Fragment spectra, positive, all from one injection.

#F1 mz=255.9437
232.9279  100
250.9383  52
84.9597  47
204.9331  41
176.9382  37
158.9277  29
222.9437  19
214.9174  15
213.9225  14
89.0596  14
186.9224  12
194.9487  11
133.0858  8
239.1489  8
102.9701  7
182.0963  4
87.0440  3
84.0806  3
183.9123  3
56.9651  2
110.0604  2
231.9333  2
Reads as inorganic or metal-containing ion. (p = 0.80). Retention 1.8 min.

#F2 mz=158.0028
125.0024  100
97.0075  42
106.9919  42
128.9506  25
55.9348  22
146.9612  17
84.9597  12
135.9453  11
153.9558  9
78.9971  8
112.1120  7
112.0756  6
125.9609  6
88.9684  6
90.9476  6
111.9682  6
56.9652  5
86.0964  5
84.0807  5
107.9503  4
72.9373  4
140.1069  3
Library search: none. No formula scored well. Retention 1.8 min.

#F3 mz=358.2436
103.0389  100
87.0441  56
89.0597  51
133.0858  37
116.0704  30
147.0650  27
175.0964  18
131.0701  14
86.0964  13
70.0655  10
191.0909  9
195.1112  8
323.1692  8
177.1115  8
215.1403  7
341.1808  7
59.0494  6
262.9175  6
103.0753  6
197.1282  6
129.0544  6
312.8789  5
Ion formula probably C15H36NO8+. Another ion of the same compound would help confirm this. (p = 0.61). Retention 1.8 min.
Peak assignments: 59.0494: C3H7O+ | 70.0655: C4H8N+ | 86.0964: C5H12N+ | 87.0441: C4H7O2+ | 89.0597: C4H9O2+ | 103.0389: C4H7O3+ | 103.0753: C5H11O2+ | 116.0704: C5H10NO2+ | 129.0544: C6H9O3+ | 131.0701: C6H11O3+ | 147.0650: C6H11O4+ | 175.0964: C8H15O4+ | 177.1115: C8H17O4+ | 191.0909: C8H15O5+

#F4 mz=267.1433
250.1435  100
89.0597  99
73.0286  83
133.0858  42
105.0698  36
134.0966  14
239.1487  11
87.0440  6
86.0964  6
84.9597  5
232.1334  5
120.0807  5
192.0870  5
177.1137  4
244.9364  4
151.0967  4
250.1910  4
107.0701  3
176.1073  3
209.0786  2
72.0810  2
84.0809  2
Likely formula C11H22O7 ([M+H]+, ion C11H23O7+). (p = 0.86). Retention 1.8 min.
Peak assignments: 73.0286: C3H5O2+ | 87.0440: C4H7O2+ | 89.0597: C4H9O2+ | 105.0698: C8H9+ | 239.1487: C10H23O6+ loss of CO
Ranked candidates for C11H22O7 [M+H]+: O=COCCOCCOCCOCCOCCO (in silico) 0.19 | not listed 0.81

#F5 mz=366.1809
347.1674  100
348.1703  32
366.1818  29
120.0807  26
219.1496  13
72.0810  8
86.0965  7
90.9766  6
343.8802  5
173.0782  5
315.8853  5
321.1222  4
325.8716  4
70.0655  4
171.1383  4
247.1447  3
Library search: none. No formula scored well. Fragments with one fitting formula: 120.0807 C8H10N+, 86.0965 C5H12N+, 72.0810 C4H10N+. Often a marker: 120.0807 (phenylalanine immonium); isomers are possible. Retention 1.9 min.

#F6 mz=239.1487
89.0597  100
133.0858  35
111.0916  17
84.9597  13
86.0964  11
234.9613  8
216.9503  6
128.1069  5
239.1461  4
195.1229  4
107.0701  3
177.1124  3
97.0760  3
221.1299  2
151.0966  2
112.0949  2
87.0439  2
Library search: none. No formula scored well. Fragments with one fitting formula: 111.0916 C6H11N2+, 89.0597 C4H9O2+, 86.0964 C5H12N+. Often a marker: 89.0597 (polyethylene glycol unit); isomers are possible. Retention 1.9 min.

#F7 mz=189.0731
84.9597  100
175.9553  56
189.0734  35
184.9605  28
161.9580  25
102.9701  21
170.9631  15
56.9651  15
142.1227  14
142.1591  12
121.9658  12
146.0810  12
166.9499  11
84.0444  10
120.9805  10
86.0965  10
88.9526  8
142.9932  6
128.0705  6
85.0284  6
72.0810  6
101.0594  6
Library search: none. No formula scored well. Fragments with one fitting formula: 84.0444 C4H6NO+. Retention 1.9 min.

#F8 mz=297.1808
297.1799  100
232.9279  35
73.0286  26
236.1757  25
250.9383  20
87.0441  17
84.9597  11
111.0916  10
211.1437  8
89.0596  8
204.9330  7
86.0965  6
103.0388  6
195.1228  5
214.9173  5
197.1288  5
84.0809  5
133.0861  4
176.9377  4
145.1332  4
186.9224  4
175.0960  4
Ion formula probably C15H25N2O4+. Another ion of the same compound would help confirm this. Retention 1.9 min.

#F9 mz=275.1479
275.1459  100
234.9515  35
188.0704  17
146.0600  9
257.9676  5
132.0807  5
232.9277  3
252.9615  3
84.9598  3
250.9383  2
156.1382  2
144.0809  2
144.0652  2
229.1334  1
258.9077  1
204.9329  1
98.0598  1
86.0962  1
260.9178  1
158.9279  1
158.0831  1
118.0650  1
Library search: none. No formula scored well. Fragments with one fitting formula: 156.1382 C9H18NO+, 132.0807 C9H10N+. Retention 1.9 min.

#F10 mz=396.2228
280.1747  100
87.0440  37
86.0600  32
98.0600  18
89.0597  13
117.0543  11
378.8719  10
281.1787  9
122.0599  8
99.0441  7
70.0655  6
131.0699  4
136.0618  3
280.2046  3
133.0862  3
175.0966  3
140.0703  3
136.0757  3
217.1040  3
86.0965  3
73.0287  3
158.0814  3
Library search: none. Ranked ion formulas (unconfirmed): C17H34NO9+ 0.76. Assuming C17H34NO9+: peaks explained: 280.1747 C12H26NO6+, 117.0543 C5H9O3+, 99.0441 C5H7O2+, 89.0597 C4H9O2+, 87.0440 C4H7O2+. Retention 1.9 min.

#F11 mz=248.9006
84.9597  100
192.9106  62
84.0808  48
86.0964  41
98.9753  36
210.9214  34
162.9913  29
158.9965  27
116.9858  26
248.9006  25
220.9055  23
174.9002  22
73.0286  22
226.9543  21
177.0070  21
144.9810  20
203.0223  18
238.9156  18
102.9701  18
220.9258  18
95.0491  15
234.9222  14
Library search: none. No formula scored well. Precursor loses CO to 220.9055, C2H2O3 to 174.9002. Retention 1.9 min.

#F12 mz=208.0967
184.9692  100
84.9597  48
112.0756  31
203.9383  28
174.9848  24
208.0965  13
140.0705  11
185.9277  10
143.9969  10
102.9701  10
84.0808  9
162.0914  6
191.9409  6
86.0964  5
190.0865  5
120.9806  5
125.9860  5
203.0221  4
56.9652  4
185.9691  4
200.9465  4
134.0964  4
Ion formula probably C11H14NO3+. Much of the strong signal is not assigned to this ion. Retention 1.9 min.

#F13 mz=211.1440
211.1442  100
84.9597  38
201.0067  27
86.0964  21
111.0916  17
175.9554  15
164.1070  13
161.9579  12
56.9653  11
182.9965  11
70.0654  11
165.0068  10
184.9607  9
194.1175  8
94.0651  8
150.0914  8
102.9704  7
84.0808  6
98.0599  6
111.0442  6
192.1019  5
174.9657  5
Ion formula C11H19N2O2+; adduct and structure open. Retention 1.9 min.

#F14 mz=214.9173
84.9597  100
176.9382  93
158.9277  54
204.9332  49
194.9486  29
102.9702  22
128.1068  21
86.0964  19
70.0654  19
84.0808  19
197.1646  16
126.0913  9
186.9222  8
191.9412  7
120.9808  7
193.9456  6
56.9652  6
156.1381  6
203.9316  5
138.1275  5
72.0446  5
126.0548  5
Reads as inorganic or metal-containing ion. (p = 0.80). Retention 1.9 min.

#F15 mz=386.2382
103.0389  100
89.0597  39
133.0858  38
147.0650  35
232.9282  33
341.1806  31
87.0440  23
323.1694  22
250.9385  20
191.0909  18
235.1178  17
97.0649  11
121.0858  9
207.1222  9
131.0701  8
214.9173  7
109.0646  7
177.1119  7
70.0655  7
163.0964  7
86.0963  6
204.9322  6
Likely formula C16H32O9 ([M+NH4]+, ion C16H36NO9+). (p = 0.88). Retention 1.9 min.
Peak assignments: 87.0440: C4H7O2+ | 89.0597: C4H9O2+ | 97.0649: C6H9O+ | 103.0389: C4H7O3+ | 109.0646: C7H9O+ | 121.0858: C5H13O3+ | 131.0701: C6H11O3+ | 147.0650: C6H11O4+ | 163.0964: C7H15O4+ | 177.1119: C8H17O4+ | 191.0909: C8H15O5+ | 207.1222: C9H19O5+ | 323.1694: C14H27O8+ loss of C2H9NO | 341.1806: C14H29O9+ loss of C2H7N

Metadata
Source: Homo sapiens
Mass spectrometer: Q Exactive
Study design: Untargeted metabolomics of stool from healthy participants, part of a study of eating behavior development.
This injection: method: C18 RP-UHPLC, Q Exactive, positive mode; material: stool; clinical group: healthy; extract: ethanol-water (9:1)
Project: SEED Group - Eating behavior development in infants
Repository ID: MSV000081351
